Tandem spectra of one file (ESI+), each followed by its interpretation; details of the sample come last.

{"spectrum": "S1", "parentMz": 467.1552, "precursorCharge": "1+", "masses": [81.0344, 85.0293, 97.0292, 109.0296, 127.0405, 135.0441, 136.0476, 153.0566, 279.0855, 307.1508, 358.0862, 467.1606], "heights": [7, 9, 5, 8, 6, 100, 13, 8, 15, 17, 7, 7], "label": ["C5H5O+", "C4H5O2+", "C5H5O2+", "", "", "C8H7O2+", "", "", "C14H15O6+", "", "", "C22H27O11+ (precursor)"]}
Assignment: C22H27O11+; most likely C22H26O11 as [M+H]+. No structure assigned. This ion alone may not settle the call. Observed at 138 s.

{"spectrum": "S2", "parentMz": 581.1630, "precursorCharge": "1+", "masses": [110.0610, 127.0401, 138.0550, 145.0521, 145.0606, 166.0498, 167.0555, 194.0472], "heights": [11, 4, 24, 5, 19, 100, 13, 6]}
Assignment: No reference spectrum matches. Formula: undetermined. Fragments with one fitting formula: 145.0606 C5H9N2O3+, 138.0550 C7H8NO2+. Observed at 181 s.

{"spectrum": "S3", "parentMz": 353.1216, "precursorCharge": "1+", "masses": [145.0285, 163.0391, 191.0679, 353.1210], "heights": [6, 100, 20, 11], "label": ["C9H5O2+", "C9H7O3+", "C9H12NaO3+", "C15H22NaO8+ (precursor)"]}
Assignment: C15H22NaO8+; most likely C15H22O8 as [M+Na]+. No structure assigned. A better scan would help confirm this. Observed at 104 s.

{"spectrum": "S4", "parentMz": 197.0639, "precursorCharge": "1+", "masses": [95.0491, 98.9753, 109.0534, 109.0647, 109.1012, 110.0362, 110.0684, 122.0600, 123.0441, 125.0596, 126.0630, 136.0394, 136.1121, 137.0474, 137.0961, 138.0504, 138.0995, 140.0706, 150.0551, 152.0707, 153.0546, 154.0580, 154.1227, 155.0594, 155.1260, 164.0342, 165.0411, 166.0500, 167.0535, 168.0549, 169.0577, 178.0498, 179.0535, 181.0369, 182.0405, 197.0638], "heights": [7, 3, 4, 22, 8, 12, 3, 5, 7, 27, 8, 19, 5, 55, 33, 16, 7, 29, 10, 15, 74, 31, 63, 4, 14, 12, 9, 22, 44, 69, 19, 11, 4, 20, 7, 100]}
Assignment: C9H10NO4+; most likely C9H9NO4 as [M+H]+. No structure assigned. What was isolated is the M+1 isotope of that ion. Observed at 142 s.

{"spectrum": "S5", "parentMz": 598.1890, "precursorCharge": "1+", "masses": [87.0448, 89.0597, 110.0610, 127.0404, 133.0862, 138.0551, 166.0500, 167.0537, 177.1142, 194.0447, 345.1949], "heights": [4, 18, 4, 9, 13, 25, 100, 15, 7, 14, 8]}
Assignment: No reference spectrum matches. Formula: undetermined. Fragments with one fitting formula: 138.0551 C7H8NO2+, 133.0862 C6H13O3+, 89.0597 C4H9O2+. Commonly read as 89.0597 (polyethylene glycol unit), though other structures fit. Observed at 181 s.

{"spectrum": "S6", "parentMz": 326.1815, "precursorCharge": "1+", "masses": [81.0343, 83.0858, 84.0817, 85.0285, 86.0325, 91.0399, 91.0547, 97.0283, 98.0848, 99.0450, 101.0970, 109.0296, 119.0492, 120.0583, 127.0389, 138.0566, 145.0495, 153.1023, 155.1179, 163.0618, 165.0183, 166.0523, 184.1470, 198.1629, 239.0266, 259.1477, 265.0855, 309.0616], "heights": [7, 12, 8, 100, 6, 9, 5, 24, 6, 7, 8, 11, 20, 17, 30, 6, 46, 21, 19, 5, 54, 7, 12, 7, 9, 7, 67, 4], "label": ["C5H5O+", "C6H11+", "", "C4H5O2+", "", "C3H7O3+", "C7H7+", "C5H5O2+", "", "C5H7O2+", "C6H13O+", "", "C8H7O+", "", "C6H7O3+", "", "C6H9O4+", "", "", "", "C8H5O4+", "", "", "", "", "", "", ""]}
Assignment: Tentative composition C13H28NO8+. This ion alone may not settle the call. Observed at 136 s.

{"spectrum": "S7", "parentMz": 611.1597, "precursorCharge": "1+", "masses": [169.0482, 177.0186, 192.0394, 193.0456, 279.0515, 355.1064, 417.0829, 418.0903, 449.1054, 450.1193, 611.1585], "heights": [1, 1, 29, 3, 4, 5, 2, 2, 23, 5, 100], "label": ["C6H10NaO4+", "C9H5O4+", "C8H9NaO4+•", "", "C13H11O7+", "", "", "", "C19H22NaO11+", "", "C25H32NaO16+ (precursor)"]}
Assignment: Tentative composition C25H32NaO16+. Observed at 103 s.

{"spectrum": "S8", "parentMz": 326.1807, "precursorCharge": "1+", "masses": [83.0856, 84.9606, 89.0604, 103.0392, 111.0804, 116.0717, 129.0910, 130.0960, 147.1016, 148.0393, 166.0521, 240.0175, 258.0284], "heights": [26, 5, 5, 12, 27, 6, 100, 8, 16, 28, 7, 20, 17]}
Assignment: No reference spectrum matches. Formula candidates: C13H28NO8+, score 0.63. If C13H28NO8+: main product ions: 147.1016 C7H15O3+, 129.0910 C7H13O2+, 111.0804 C7H11O+, 103.0392 C4H7O3+, 89.0604 C4H9O2+, 83.0856 C6H11+. Observed at 99 s.

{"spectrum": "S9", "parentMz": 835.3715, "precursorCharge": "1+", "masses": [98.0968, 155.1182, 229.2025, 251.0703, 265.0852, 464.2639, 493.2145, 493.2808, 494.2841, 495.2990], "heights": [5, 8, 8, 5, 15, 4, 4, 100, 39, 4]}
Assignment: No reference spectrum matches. Formula: undetermined. Fragments with one fitting formula: 155.1182 C8H15N2O+, 98.0968 C6H12N+. Observed at 133 s.

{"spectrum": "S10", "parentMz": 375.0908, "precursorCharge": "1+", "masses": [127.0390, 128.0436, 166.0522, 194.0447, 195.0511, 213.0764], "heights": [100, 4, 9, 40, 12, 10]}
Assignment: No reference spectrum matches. Formula candidates: C14H14F3N4O5+, score 0.17. Observed at 71 s.

{"spectrum": "S11", "parentMz": 287.1459, "precursorCharge": "1+", "masses": [81.0705, 90.9767, 95.0862, 97.0291, 98.9766, 109.1018, 121.1024, 124.0881, 127.0403, 142.9257, 158.9987, 165.1148, 193.1607, 203.2200, 215.1253, 216.1308, 219.0203, 220.9378, 237.9109, 240.9122, 244.1216, 253.1090, 279.0427, 287.1459], "heights": [1, 13, 1, 1, 1, 1, 1, 1, 2, 1, 1, 1, 1, 1, 23, 1, 1, 6, 2, 1, 1, 1, 1, 100], "label": ["C6H9+", "", "C7H11+", "C5H5O2+", "", "C8H13+", "", "", "", "", "", "", "", "", "C9H20NaO4+ (C3H4O2 lost)", "", "", "", "", "", "", "", "", "C12H24NaO6+ (precursor)"]}
Assignment: Tentative composition C12H24NaO6+. Observed at 148 s.
Structure candidates for C12H24O6 [M+Na]+, most likely first: 3-[2-[2-(2-propoxyethoxy)ethoxy]ethoxy]propanoic acid, CCCOCCOCCOCCOCCC(=O)O 24%; CCCOCCOCCOCCOC(=O)C(C)O (in silico) 3%; not listed 73%

{"spectrum": "S12", "parentMz": 427.1229, "precursorCharge": "1+", "masses": [81.0337, 85.0285, 89.0604, 95.0128, 97.0284, 97.1013, 99.0449, 103.0402, 109.0285, 113.0233, 120.0816, 127.0390, 129.0557, 133.0874, 139.0397, 143.1066, 144.1119, 145.0508, 147.0444, 171.0672, 178.0877, 195.0675, 233.0850, 239.0548, 261.0795, 265.1090, 265.1432, 279.0894, 364.1880], "heights": [30, 20, 5, 46, 30, 17, 12, 13, 51, 100, 4, 40, 5, 4, 7, 53, 10, 5, 20, 11, 4, 5, 5, 48, 14, 11, 5, 4, 5], "label": ["C5H5O+", "C4H5O2+", "C4H9O2+", "C5H3O2+", "C5H5O2+", "C7H13+", "C5H7O2+", "", "C6H5O2+", "C5H5O3+", "", "C6H7O3+", "", "", "C7H7O3+", "C8H15O2+", "", "", "C9H7O2+", "", "", "", "", "C11H11O6+", "", "", "C15H21O4+", "", ""]}
Assignment: Tentative composition C19H23O11+. This ion alone may not settle the call. Observed at 137 s.

{"spectrum": "S13", "parentMz": 444.3193, "precursorCharge": "1+", "masses": [87.0445, 89.0598, 90.0637, 105.0708, 107.0500, 111.0448, 127.0404, 133.0875, 177.0563, 177.1121, 249.1515, 401.2221], "heights": [5, 100, 5, 6, 4, 5, 7, 20, 4, 32, 4, 7], "label": ["C4H7O2+", "C4H9O2+", "", "C8H9+", "C7H7O+", "C6H7O2+", "", "", "", "C8H17O4+", "", ""]}
Assignment: C20H46NO9+; most likely C20H42O9 as [M+NH4]+. No structure assigned. A better scan would help confirm this. Observed at 172 s.
Structure candidates for C20H42O9 [M+NH4]+, most likely first: CC(O)COC(C)COC(C)COC(C)COCCOCCOCCOCCO (in silico) 9%; CC(CO)OCC(C)OCC(C)OCC(C)OCCOCCOCCOCCO (in silico) 7%; not listed 84%

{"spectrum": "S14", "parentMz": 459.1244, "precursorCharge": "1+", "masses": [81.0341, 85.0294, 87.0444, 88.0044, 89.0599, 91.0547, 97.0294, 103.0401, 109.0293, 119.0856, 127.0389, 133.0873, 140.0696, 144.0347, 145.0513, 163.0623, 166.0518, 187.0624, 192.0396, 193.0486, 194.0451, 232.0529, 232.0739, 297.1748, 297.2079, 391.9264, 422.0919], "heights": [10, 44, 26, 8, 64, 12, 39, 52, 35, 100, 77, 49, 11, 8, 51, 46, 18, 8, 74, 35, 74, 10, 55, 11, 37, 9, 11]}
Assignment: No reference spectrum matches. Formula: undetermined. Fragments with one fitting formula: 119.0856 C9H11+, 109.0293 C6H5O2+, 91.0547 C7H7+, 89.0599 C4H9O2+, 87.0444 C4H7O2+, 81.0341 C5H5O+. Commonly read as 89.0599 (polyethylene glycol unit), though other structures fit. Observed at 171 s.

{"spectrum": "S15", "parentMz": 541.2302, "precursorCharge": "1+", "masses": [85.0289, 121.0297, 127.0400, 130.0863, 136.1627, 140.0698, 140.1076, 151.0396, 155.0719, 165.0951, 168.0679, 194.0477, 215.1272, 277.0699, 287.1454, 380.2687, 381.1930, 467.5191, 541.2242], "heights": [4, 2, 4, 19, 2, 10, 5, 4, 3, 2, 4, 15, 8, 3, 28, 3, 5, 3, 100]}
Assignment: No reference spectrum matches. Formula: undetermined. Fragments with one fitting formula: 140.1076 C8H14NO+, 130.0863 C6H12NO2+, 85.0289 C4H5O2+. Observed at 163 s.

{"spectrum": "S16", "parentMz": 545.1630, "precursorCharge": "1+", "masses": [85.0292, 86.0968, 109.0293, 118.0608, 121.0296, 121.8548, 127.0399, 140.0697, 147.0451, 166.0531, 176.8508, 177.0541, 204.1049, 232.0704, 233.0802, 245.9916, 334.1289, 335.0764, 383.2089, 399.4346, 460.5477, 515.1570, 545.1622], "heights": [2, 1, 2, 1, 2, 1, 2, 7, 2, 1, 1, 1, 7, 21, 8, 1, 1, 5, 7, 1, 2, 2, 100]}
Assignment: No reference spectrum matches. Formula: undetermined. Fragments with one fitting formula: 127.0399 C6H7O3+, 109.0293 C6H5O2+, 86.0968 C5H12N+, 85.0292 C4H5O2+. Observed at 156 s.

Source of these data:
Source: Zea mays
MS platform: Q-Exactive
Study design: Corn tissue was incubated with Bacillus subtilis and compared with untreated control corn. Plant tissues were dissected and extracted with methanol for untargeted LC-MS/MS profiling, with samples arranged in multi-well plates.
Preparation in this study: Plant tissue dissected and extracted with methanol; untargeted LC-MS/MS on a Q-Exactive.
Extract: methanol
Treatment: untreated control
Material: corn plant tissue
Project: Corn-Bacillus Interaction V
Accession: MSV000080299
